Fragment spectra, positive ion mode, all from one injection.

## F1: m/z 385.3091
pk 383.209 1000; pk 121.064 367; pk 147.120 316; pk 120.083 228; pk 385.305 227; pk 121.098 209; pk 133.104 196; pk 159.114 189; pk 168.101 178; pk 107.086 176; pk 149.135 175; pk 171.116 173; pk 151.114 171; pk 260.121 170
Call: Tentative composition C26H41O2+. Another ion of the same compound would help confirm this. Some main peaks are unassigned, so the spectrum may be mixed. Retention time: 6.9 min.

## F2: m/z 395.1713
pk 243.087 1000 C12H11N4O2+; pk 288.121 449; pk 244.094 389 C12H12N4O2+•; pk 289.127 249 C14H17N4O3+; pk 245.097 49; pk 290.132 31; pk 216.077 29; pk 257.102 25; pk 287.114 21; pk 274.106 18; pk 107.048 15; pk 180.102 15; pk 199.070 14; pk 172.085 13
Call: Tentative composition C21H23N4O4+. Retention time: 5.6 min.

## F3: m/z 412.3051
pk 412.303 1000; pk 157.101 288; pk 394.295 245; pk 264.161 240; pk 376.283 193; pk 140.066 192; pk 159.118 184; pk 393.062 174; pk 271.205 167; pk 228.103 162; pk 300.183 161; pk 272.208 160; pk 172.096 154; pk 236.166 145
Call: Tentative composition C23H42NO5+. Retention time: 6.5 min.

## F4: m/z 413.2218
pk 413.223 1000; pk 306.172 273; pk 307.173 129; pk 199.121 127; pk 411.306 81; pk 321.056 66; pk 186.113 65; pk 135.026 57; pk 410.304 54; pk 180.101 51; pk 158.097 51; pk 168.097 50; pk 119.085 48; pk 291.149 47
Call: By mass alone: 158.097 C11H12N+, 119.085 C9H11+. Retention time: 6.2 min.

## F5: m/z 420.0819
pk 384.061 1000; pk 402.070 550 C21H12N3O6+ (loss of H2O); pk 385.065 288; pk 180.101 144; pk 403.077 116 C21H13N3O6+•; pk 386.069 89; pk 356.066 67; pk 404.082 52; pk 340.073 51; pk 359.100 40; pk 405.145 37; pk 221.136 31; pk 192.064 28; pk 168.100 28
Call: C21H14N3O7+; most likely C21H13N3O7 as [M+H]+. No structure assigned. Retention time: 4.7 min.

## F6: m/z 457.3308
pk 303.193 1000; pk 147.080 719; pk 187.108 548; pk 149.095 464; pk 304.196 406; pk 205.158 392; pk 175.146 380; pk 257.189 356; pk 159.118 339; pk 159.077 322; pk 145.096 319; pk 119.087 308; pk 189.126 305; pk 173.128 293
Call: Tentative composition C29H45O4+. Retention time: 7.2 min.

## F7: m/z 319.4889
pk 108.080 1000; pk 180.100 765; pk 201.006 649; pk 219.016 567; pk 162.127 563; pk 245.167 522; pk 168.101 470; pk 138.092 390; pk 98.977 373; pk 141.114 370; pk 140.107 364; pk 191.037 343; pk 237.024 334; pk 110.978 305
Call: By mass alone: 108.080 C7H10N+. Retention time: 4.7 min.

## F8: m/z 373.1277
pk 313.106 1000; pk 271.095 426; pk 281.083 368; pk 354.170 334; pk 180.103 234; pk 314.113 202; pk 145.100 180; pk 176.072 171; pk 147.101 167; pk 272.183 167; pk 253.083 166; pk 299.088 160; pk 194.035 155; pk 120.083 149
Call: Mass differences fit C2H4O2 to 313.106. Retention time: 5.0 min.

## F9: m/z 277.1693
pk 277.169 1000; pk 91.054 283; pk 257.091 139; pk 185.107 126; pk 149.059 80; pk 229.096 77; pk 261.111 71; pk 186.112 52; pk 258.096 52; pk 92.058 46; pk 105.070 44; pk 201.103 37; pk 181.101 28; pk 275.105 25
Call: The ion is C19H21N2+. Retention time: 5.4 min.

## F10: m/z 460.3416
pk 460.343 1000 precursor; pk 142.122 671 C8H16NO+; pk 124.111 533 C8H14N+; pk 238.143 317 C13H20NO3+; pk 147.116 216 C11H15+; pk 187.146 216; pk 239.148 216; pk 180.100 205; pk 135.116 188 C10H15+; pk 157.101 169 C12H13+; pk 253.194 162 C19H25+; pk 147.083 156; pk 136.123 152; pk 195.117 151 C15H15+
Call: Tentative composition C28H46NO4+. A better scan would help confirm this. Retention time: 6.8 min.

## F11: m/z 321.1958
pk 321.195 1000 precursor; pk 121.065 961 C8H9O+; pk 91.054 177 C7H7+; pk 122.069 141; pk 230.140 140 C14H18N2O+•; pk 199.119 135; pk 200.131 84; pk 229.132 80; pk 231.146 39; pk 172.125 38; pk 133.106 38; pk 280.172 38; pk 164.036 35; pk 180.102 35
Call: Tentative composition C21H25N2O+. A better scan would help confirm this. Retention time: 5.9 min.

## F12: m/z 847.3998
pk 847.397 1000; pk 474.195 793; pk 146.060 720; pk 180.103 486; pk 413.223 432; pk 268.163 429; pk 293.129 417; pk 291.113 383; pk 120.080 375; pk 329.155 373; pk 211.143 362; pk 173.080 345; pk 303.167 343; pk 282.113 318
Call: By mass alone: 120.080 C8H10N+. Retention time: 6.4 min.

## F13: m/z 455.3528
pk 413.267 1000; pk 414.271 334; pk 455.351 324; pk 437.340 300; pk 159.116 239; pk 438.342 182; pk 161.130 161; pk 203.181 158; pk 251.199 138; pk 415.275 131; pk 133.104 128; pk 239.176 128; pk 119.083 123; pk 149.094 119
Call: The ion is C30H47O3+. Some main peaks are unassigned, so the spectrum may be mixed. Retention time: 7.9 min.

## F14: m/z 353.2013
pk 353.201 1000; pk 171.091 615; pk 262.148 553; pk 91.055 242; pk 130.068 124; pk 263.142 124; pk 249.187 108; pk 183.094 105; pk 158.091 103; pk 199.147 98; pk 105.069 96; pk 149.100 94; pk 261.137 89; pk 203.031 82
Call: By mass alone: 171.091 C11H11N2+, 91.055 C7H7+. Retention time: 6.8 min.

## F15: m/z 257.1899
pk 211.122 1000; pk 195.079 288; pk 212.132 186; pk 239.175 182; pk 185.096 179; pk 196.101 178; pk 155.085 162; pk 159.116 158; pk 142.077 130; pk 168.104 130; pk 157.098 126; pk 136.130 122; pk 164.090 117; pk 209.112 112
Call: Tentative composition C18H25O+. Some main peaks are unassigned, so the spectrum may be mixed. Retention time: 5.5 min.

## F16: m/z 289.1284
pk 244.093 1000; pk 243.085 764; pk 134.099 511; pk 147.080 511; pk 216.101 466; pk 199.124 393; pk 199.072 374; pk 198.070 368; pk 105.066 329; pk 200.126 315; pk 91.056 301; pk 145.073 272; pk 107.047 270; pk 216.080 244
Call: Mass differences fit C2H6O to 243.085. Retention time: 5.6 min.

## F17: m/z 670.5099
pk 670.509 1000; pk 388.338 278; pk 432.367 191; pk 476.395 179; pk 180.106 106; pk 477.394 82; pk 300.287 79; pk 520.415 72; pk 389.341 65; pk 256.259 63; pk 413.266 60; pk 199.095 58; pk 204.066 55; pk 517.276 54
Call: Tentative formulas, best first: C38H72NO6S+ 0.21. Retention time: 7.5 min.

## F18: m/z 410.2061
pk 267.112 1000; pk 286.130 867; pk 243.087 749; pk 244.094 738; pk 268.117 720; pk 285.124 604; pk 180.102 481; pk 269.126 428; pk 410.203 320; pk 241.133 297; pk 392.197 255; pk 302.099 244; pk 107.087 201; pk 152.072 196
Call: Mass differences fit H2O to 392.197. By mass alone: 152.072 C8H10NO2+. Retention time: 5.7 min.

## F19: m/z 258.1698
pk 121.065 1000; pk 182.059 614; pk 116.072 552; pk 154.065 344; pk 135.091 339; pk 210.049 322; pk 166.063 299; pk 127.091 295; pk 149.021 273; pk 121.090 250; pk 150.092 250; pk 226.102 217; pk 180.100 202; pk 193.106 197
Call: The ion is C13H24NO4+. Some main peaks are unassigned, so the spectrum may be mixed. Retention time: 4.2 min.

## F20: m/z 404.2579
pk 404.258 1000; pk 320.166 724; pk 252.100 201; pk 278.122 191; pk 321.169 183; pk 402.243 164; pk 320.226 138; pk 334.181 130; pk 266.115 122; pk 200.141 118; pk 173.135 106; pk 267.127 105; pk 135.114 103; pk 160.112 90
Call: By mass alone: 160.112 C11H14N+. Retention time: 7.6 min.

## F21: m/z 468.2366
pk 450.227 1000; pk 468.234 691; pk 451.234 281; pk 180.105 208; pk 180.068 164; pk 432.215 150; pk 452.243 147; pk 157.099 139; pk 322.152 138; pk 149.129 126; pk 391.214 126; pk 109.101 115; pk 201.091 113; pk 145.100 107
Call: Mass differences fit H2O to 450.227, 2 H2O to 432.215. By mass alone: 109.101 C8H13+. Retention time: 6.8 min.

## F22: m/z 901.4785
pk 901.479 1000 precursor; pk 415.320 405 C27H43O3+; pk 145.049 370 C6H9O4+; pk 180.100 327; pk 163.061 187; pk 215.181 174 C16H23+; pk 416.326 154; pk 167.105 135; pk 127.037 103; pk 397.306 103; pk 253.192 87; pk 899.450 83; pk 305.185 81; pk 97.029 81 C5H5O2+
Call: [M+H]+ of C45H72O18; a weak lead is CC1CCC2(OC1)OC1CC3C4CC=C5CC(OC6OC(CO)C(OC7OC(CO)C(O)C(O)C7OC7OC(CO)C(O)C(O)C7O)C(O)C6O)CCC5(C)C4CCC3(C)C1C2C or something close to it. Retention time: 5.9 min.
Structure candidates for C45H72O18 [M+H]+, most likely first: CC1CCC2(OC1)OC1CC3C4CC=C5CC(OC6OC(CO)C(OC7OC(CO)C(O)C(O)C7OC7OC(CO)C(O)C(O)C7O)C(O)C6O)CCC5(C)C4CCC3(C)C1C2C 0.24; CC1CCC2(OC1)OC1CC3C4CC=C5CC(OC6OC(CO)C(OC7OC(CO)C(O)C(OC8OC(CO)C(O)C(O)C8O)C7O)C(O)C6O)CCC5(C)C4CCC3(C)C1C2C 0.07; CC1CCC2(OC1)OC1CC3C4CC=C5CC(OC6OC(CO)C(OC7OC(CO)C(O)C(O)C7O)C(O)C6OC6OC(CO)C(O)C(O)C6O)CCC5(C)C4CCC3(C)C1C2C 0.07; CC1=C(CCC(C)COC2OC(CO)C(O)C(O)C2O)OC2CC3C4CC=C5CC(OC6OC(CO)C(OC7OC(CO)C(O)C(O)C7O)C(O)C6O)CCC5(C)C4CCC3(C)C12 (in silico) 0.03; something else 0.59

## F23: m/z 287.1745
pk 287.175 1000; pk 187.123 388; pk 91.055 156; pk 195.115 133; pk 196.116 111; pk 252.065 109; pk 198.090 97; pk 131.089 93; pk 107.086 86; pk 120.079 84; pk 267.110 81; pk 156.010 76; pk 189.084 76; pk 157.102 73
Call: By mass alone: 107.086 C8H11+, 91.055 C7H7+. Retention time: 4.0 min.

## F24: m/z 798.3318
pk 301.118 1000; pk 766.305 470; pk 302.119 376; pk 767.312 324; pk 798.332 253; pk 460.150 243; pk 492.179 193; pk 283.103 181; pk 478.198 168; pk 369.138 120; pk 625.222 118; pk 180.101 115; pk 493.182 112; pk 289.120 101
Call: Mass differences fit CH4O to 766.305. Retention time: 5.2 min.

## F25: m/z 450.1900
pk 286.107 1000 C16H16NO4+; pk 430.330 481; pk 133.065 456 C9H9O+; pk 268.096 439 C16H14NO3+; pk 431.334 196; pk 287.111 149; pk 107.048 135 C7H7O+; pk 429.317 77; pk 128.070 67 C6H10NO2+; pk 269.100 66; pk 134.067 54; pk 432.335 47; pk 273.220 41; pk 406.305 40
Call: Tentative composition C26H28NO6+. Retention time: 5.7 min.

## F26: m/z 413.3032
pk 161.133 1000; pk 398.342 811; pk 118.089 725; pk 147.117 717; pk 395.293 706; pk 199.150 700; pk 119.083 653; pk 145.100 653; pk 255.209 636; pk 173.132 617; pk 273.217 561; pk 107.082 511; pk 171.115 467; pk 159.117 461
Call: Tentative composition C27H41O3+. A better scan would help confirm this. Some main peaks are unassigned, so the spectrum may be mixed. Retention time: 6.9 min.

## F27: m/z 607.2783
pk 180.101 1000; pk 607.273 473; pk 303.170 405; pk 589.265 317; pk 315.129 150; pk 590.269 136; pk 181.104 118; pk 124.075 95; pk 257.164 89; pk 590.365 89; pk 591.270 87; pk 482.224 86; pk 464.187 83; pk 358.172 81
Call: Tentative composition C31H43O12+. The call may need more than this one scan. Some main peaks are unassigned, so the spectrum may be mixed. Retention time: 5.6 min.

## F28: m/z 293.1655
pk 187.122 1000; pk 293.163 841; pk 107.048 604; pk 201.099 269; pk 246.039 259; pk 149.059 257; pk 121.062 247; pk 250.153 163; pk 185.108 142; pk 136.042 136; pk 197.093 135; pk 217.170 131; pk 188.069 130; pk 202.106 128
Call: Tentative composition C19H21N2O+. Retention time: 4.8 min.

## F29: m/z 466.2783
pk 136.039 1000 C7H6NO2+; pk 301.152 970 C14H23NO6+•; pk 154.051 902 C7H8NO3+; pk 125.094 252; pk 171.104 245 C12H13N+•; pk 166.087 169 C9H12NO2+; pk 108.044 150 C6H6NO+; pk 110.059 135; pk 153.093 129; pk 179.140 126; pk 107.084 124 C8H11+; pk 135.115 117; pk 195.120 115; pk 256.102 115
Call: C25H40NO7+; most likely C25H39NO7 as [M+H]+. No structure assigned. Retention time: 6.1 min.

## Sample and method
Source: Homo sapiens
Acquired on: maXis
Study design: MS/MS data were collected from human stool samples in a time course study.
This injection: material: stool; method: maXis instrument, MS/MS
Data set: Human Stool Study from Human Stool
